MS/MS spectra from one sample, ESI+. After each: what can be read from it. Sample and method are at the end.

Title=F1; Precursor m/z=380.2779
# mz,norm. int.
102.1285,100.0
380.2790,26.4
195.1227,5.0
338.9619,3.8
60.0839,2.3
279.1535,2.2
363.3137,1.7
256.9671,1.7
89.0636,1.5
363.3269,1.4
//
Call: By mass alone: 102.1285 C6H16N+. Tentative formulas, best first: C22H38NO4+ 0.45. Retention 1.1 min.

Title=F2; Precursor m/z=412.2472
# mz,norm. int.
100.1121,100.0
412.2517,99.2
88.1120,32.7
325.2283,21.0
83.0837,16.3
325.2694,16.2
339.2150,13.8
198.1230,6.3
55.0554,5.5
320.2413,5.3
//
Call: By mass alone: 100.1121 C6H14N+, 88.1120 C5H14N+, 55.0554 C4H7+. Retention 1.1 min.

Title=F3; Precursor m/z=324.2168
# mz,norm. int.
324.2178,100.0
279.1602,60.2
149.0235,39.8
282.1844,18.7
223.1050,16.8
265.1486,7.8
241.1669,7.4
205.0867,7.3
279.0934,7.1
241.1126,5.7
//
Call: Ion formula C18H30NO4+; adduct and structure open. This scan alone may not settle the call. Confidence 0.96. Retention 1.1 min.
Annotated peaks: 324.2178: precursor; 282.1844: C16H26O4+•; 279.1602: C16H23O4+ loss of C2H7N; 149.0235: C8H5O3+ loss of C10H25NO

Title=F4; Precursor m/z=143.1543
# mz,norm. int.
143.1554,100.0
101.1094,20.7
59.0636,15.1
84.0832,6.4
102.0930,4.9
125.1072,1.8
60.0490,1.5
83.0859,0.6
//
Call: Best ion formula, uncertain: C8H19N2+. The call may need more than this one scan. Retention 1.2 min.

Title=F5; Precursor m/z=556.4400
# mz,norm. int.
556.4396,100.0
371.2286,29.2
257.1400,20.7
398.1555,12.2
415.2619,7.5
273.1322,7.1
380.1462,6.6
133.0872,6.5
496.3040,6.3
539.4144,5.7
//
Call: C28H62NO9+; most likely C28H58O9 as [M+NH4]+. No structure assigned. Likely class: Organooxygen compounds. Confidence 0.89. Retention 1.2 min.
Ranked candidates for C28H58O9 [M+NH4]+: Octaethylene glycol monododecyl ether, CCCCCCCCCCCCOCCOCCOCCOCCOCCOCCOCCOCCO, p=0.47; other, p=0.53
Annotated peaks: 556.4396: precursor; 539.4144: C28H59O9+ loss of NH3; 371.2286: C16H35O9+ loss of C12H27N; 273.1322: C13H21O6+; 257.1400: C13H21O5+; 133.0872: C6H13O3+

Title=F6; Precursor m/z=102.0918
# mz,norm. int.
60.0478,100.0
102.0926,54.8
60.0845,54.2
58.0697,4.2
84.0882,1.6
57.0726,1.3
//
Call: Best ion formula, uncertain: C5H12NO+. Retention 1.3 min.

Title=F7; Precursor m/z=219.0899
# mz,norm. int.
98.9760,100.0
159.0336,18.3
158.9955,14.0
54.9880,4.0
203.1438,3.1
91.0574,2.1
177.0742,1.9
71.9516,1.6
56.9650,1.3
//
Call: Reads as metal adduct ion. Confidence 0.71. Retention 1.4 min.

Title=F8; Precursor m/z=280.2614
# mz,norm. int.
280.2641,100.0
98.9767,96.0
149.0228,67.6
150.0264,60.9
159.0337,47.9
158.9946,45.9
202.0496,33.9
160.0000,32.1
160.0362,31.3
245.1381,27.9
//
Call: Best ion formula, uncertain: C18H34NO+. Much of the strong signal is not assigned to this ion. Retention 1.4 min.

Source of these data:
Organism: Mus musculus
Study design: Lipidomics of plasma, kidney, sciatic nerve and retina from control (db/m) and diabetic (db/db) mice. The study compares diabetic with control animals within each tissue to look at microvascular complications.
Genotype: db/db
Health: diabetic
Enos background: +/+
Material: sciatic nerve
Project: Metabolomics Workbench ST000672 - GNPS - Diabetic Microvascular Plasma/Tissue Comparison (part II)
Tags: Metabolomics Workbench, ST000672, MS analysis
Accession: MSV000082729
